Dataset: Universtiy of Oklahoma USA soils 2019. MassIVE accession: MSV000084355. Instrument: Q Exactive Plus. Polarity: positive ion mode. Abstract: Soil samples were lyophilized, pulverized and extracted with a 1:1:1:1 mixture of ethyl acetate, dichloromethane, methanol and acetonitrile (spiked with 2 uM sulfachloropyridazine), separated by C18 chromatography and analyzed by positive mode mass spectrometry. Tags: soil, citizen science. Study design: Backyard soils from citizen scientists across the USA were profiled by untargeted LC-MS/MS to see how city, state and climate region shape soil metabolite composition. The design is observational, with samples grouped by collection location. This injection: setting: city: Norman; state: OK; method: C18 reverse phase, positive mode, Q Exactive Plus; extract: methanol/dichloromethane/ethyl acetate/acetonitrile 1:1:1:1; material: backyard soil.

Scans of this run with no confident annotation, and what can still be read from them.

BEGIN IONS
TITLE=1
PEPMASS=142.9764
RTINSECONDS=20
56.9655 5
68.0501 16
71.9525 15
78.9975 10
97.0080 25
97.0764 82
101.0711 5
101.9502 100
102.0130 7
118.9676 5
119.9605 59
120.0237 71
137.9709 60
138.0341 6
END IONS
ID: Likely calcium adduct ion: CaC2H3N2O3+. Confidence 0.77.

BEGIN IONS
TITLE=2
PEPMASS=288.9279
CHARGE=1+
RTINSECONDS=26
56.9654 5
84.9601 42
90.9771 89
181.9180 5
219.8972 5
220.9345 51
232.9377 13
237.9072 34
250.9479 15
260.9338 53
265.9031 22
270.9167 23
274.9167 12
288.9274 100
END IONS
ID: Reads as inorganic or metal-containing ion. Confidence 0.80.

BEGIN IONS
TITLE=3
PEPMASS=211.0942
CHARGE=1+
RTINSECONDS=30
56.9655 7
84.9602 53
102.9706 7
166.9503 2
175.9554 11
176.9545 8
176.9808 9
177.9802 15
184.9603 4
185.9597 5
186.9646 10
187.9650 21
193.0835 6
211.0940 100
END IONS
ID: Reads as inorganic or metal-containing ion. Confidence 0.80.

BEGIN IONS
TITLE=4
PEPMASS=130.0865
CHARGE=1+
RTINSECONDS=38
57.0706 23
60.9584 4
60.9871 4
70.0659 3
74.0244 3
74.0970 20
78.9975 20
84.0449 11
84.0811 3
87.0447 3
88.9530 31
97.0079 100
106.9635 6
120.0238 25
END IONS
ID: Tentative composition C6H12NO2+. Much of the strong signal is not assigned to this ion.

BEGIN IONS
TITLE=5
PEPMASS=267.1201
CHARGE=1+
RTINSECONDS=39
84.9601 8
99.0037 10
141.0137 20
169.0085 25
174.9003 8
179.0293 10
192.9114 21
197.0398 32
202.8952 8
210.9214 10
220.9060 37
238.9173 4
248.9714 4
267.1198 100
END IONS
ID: Tentative composition C12H20NaO5+. The call may need more than this one scan. Much of the strong signal is not assigned to this ion.

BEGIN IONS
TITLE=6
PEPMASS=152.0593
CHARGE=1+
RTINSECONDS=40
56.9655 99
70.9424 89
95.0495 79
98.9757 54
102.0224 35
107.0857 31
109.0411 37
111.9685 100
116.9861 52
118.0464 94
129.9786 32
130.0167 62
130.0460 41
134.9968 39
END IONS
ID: Low-mass fragments fit 95.0495 C6H7O+. No formula scored well. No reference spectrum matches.

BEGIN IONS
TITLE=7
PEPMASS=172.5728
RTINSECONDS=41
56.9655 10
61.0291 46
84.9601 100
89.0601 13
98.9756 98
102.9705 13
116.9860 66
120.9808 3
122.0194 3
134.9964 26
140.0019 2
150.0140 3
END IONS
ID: Reads as inorganic or metal-containing ion. This scan alone may not settle the call. Confidence 0.78.

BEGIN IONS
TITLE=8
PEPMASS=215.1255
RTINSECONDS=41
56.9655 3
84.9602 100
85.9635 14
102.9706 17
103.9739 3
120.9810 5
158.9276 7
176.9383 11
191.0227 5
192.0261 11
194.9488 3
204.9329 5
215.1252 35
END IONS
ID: Reads as inorganic or metal-containing ion. Confidence 0.80.

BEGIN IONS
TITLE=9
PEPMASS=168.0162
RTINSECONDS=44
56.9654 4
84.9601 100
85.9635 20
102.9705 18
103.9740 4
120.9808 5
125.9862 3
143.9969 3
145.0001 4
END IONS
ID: Reads as inorganic or metal-containing ion. Confidence 0.80.

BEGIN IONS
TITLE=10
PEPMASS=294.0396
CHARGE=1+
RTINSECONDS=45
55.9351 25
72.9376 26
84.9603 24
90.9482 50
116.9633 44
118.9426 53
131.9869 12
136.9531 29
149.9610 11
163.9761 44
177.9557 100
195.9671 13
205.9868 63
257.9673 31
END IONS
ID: Reads as inorganic or metal-containing ion. Confidence 0.80.

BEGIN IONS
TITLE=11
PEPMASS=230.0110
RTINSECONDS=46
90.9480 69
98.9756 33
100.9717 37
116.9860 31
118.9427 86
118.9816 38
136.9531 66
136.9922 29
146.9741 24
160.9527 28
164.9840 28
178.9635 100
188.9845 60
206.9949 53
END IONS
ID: Reads as inorganic or metal-containing ion. Confidence 0.80.

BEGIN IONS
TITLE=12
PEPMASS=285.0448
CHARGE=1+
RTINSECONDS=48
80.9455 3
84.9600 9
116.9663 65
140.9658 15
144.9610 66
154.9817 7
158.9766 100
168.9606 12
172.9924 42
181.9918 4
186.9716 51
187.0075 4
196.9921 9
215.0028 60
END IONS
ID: Likely calcium adduct ion: CaC11H16NO3Cl+. Confidence 0.77.

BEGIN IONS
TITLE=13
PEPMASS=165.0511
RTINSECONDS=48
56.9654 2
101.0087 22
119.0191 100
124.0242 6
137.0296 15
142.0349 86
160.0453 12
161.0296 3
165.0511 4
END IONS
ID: Likely magnesium adduct ion: MgC6H9N2O2+. Confidence 0.76.

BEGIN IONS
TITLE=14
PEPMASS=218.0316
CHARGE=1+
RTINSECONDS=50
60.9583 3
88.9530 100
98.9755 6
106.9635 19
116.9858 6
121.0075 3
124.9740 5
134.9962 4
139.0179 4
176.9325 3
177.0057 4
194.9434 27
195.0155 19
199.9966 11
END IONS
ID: Reads as inorganic or metal-containing ion. Confidence 0.80.

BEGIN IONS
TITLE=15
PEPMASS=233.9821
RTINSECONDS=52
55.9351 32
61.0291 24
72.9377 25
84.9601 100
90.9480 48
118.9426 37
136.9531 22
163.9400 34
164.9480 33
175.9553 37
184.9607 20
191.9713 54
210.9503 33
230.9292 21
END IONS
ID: Reads as inorganic or metal-containing ion. Confidence 0.80.

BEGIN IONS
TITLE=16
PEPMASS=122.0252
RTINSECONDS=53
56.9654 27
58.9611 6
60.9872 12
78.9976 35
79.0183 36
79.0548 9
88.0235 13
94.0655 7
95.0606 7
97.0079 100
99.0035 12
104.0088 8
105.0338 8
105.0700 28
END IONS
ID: Low-mass fragments fit 79.0183 C5H3O+. No formula scored well. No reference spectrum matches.

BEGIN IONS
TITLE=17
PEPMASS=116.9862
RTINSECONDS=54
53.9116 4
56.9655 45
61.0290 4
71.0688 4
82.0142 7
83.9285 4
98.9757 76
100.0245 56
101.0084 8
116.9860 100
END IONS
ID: Precursor loses H2O to 98.9757, C2H4O2 to 56.9655. No formula scored well. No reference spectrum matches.

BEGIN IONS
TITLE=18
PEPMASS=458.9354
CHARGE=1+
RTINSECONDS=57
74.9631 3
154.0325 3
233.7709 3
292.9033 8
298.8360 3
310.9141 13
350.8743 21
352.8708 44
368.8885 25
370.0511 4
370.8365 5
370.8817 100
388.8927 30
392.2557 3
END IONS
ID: Reads as inorganic or metal-containing ion. Confidence 0.80.

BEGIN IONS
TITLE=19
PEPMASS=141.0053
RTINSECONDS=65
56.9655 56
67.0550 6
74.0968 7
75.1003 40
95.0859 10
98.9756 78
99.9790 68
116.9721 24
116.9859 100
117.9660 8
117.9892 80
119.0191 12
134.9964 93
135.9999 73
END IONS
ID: No formula scored well. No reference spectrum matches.

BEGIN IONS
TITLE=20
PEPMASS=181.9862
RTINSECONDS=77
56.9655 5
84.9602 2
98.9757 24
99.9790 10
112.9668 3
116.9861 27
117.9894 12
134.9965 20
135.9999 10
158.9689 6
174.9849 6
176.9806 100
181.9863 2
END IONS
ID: Reads as inorganic or metal-containing ion. Confidence 0.80.

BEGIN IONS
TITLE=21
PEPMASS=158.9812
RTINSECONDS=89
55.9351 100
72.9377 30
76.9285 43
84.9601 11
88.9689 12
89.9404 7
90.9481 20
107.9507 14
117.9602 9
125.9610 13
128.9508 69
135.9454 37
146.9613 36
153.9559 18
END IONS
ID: Reads as inorganic or metal-containing ion. Confidence 0.80.

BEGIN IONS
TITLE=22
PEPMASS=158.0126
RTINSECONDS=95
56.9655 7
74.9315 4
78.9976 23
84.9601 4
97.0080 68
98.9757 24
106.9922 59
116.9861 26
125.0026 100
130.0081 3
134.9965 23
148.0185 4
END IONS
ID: Likely calcium adduct ion: CaC4H8NO3+. Confidence 0.78.

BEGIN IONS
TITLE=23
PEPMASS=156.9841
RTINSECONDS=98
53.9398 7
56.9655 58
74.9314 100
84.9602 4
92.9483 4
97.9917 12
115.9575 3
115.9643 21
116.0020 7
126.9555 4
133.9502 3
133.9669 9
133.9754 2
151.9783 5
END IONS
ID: Reads as inorganic or metal-containing ion. Confidence 0.80.

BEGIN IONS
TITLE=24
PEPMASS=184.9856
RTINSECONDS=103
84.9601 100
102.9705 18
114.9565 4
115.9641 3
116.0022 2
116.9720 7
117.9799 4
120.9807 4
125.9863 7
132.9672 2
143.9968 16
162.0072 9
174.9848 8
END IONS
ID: Reads as inorganic or metal-containing ion. Confidence 0.80.

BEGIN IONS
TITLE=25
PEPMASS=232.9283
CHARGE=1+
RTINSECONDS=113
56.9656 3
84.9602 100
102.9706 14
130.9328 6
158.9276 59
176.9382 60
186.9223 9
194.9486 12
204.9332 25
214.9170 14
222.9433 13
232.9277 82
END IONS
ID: Reads as inorganic or metal-containing ion. Confidence 0.80.

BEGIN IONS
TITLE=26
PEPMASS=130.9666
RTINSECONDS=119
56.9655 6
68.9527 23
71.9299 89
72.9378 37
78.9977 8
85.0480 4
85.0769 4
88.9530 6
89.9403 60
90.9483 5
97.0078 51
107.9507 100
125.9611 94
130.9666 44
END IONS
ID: Reads as inorganic or metal-containing ion. Confidence 0.80.

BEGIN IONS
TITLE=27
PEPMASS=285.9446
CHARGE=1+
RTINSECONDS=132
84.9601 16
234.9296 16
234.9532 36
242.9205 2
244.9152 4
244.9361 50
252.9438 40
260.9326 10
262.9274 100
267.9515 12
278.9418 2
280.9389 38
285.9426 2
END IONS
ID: Reads as inorganic or metal-containing ion. Confidence 0.80.

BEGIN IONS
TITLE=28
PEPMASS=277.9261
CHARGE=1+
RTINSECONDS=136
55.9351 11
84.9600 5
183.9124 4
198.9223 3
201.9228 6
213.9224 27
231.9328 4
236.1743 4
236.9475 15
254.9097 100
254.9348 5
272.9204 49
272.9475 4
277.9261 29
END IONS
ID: Reads as inorganic or metal-containing ion. Confidence 0.80.

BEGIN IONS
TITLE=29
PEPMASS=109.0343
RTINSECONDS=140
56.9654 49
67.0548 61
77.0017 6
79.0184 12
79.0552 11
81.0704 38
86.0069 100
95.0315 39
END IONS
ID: No formula scored well. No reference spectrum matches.
